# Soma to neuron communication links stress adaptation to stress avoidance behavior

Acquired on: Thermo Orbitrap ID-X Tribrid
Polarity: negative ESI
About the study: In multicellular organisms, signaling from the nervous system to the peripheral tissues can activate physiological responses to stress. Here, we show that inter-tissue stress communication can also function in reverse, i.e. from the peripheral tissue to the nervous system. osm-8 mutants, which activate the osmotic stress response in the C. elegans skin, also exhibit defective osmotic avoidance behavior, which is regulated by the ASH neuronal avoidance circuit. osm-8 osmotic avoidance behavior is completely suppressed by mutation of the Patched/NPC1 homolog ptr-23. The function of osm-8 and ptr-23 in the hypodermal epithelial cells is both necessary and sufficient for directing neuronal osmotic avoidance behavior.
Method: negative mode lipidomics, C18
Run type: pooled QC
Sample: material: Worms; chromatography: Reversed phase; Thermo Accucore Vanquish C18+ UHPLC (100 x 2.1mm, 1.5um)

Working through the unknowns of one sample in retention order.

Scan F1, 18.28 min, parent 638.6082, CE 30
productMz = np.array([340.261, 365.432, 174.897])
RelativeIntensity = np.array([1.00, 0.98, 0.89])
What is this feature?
Ion formula probably C40H80NO4-. This scan alone may not settle the call.

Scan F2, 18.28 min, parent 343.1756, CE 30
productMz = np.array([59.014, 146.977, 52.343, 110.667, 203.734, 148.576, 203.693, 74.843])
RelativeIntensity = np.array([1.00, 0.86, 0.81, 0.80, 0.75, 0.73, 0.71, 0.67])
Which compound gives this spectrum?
The ion is C17H27O7-. This scan alone may not settle the call. Much of the strong signal is not assigned to this ion.

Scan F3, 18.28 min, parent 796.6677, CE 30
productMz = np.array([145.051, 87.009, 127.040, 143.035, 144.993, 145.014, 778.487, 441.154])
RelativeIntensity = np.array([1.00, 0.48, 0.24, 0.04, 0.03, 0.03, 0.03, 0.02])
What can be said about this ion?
No annotation. The spectrum may be mixed.

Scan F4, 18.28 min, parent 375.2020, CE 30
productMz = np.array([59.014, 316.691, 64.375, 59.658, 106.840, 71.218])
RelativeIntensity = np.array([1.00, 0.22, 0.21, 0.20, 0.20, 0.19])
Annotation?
The ion is C18H31O8-. This scan alone may not settle the call. Much of the strong signal is not assigned to this ion. The spectrum may be mixed.

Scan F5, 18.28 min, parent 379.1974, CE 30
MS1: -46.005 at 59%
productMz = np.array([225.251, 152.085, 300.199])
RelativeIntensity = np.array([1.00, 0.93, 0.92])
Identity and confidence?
Ion formula probably C17H31O9-. Another ion of the same compound would help confirm this. Much of the strong signal is not assigned to this ion.

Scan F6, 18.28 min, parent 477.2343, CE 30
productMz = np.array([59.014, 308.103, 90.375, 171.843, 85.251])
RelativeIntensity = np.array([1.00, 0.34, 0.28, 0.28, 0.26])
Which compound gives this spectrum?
Ion formula probably C22H37O11-. This scan alone may not settle the call. Much of the strong signal is not assigned to this ion. The spectrum may be mixed.

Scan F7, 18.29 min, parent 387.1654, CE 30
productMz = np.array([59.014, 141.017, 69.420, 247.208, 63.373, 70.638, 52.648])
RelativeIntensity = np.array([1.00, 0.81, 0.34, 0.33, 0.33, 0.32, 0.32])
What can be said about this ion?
Ion formula probably C18H27O9-. Much of the strong signal is not assigned to this ion. The spectrum may be mixed.

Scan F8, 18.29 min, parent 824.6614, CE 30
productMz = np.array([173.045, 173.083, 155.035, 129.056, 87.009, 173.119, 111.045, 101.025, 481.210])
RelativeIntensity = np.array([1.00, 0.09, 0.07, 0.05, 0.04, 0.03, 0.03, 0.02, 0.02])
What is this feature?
Unassigned.

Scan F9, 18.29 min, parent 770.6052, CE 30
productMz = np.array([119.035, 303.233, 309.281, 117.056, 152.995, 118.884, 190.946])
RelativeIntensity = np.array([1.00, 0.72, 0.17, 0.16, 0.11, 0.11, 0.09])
label = ["C4H7O4-", "C20H31O2-", "C20H37O2-", "C5H9O3-", "C3H6O5P-", "", ""]
What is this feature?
Likely the lipid PC O-36:2 (C44H86NO7P, [M-H]-). This scan alone may not settle the call. Confidence 0.71.

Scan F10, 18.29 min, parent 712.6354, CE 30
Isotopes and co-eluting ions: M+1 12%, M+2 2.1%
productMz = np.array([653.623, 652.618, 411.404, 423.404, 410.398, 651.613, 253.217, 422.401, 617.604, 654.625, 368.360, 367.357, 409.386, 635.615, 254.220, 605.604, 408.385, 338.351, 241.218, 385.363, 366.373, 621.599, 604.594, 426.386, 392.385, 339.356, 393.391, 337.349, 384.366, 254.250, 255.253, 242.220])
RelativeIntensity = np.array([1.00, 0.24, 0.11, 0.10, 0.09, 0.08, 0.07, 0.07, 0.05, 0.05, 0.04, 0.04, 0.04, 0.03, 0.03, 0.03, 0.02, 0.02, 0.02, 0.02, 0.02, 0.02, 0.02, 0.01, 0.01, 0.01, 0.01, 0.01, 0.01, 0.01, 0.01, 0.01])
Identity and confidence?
Ranked ion formulas (unconfirmed): C45H82N3O3- (score 0.55, explains 53%). The first would be C45H83N3O3 as [M-H]-. Under C45H82N3O3-: fragments: 422.401 C27H52NO2-, 253.217 C16H29O2-.

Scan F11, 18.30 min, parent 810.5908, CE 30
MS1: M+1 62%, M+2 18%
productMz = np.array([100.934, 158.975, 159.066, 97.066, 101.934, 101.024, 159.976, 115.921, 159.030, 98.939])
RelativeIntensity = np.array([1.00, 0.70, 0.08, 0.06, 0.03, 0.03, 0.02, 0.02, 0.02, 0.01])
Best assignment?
Unassigned.

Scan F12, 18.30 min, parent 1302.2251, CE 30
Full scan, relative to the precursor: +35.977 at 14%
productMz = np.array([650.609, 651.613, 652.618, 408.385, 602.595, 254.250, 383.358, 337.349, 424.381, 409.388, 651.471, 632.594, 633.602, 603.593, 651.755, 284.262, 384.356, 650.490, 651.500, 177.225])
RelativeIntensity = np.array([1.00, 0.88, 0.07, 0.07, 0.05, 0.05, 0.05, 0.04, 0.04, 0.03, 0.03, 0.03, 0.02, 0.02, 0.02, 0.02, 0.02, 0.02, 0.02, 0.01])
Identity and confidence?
The ion is C82H161N2O8-. Another ion of the same compound would help confirm this. Much of the strong signal is not assigned to this ion.

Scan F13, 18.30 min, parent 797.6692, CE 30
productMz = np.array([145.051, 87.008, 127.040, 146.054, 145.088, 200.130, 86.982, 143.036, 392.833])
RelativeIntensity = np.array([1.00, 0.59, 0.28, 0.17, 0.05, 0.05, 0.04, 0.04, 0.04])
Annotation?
No confident match or formula. The spectrum may be mixed.

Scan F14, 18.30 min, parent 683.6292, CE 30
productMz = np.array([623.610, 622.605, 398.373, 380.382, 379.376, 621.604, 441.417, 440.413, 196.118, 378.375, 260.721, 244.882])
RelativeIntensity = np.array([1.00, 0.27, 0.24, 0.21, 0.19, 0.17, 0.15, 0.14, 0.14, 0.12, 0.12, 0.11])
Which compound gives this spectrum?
Precursor loses C2H4O2 to 623.610. Ranked ion formulas (unconfirmed): C41H83N2O5- (score 0.18, explains 31%). The spectrum may be mixed.

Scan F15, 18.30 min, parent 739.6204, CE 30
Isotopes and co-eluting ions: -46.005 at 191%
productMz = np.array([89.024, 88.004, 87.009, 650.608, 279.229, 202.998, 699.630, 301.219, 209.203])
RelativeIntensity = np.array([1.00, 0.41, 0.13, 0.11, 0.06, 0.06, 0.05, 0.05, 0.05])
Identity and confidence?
Ranked ion formulas (unconfirmed): C43H83N2O7- (score 0.52, explains 87%). Under C43H83N2O7-: assigned ions: 650.608 C41H80NO4-, 279.229 C13H31N2O4-, 209.203 C13H25N2-, 89.024 C3H5O3-, 88.004 C2H2NO3-, 87.009 C3H3O3-.
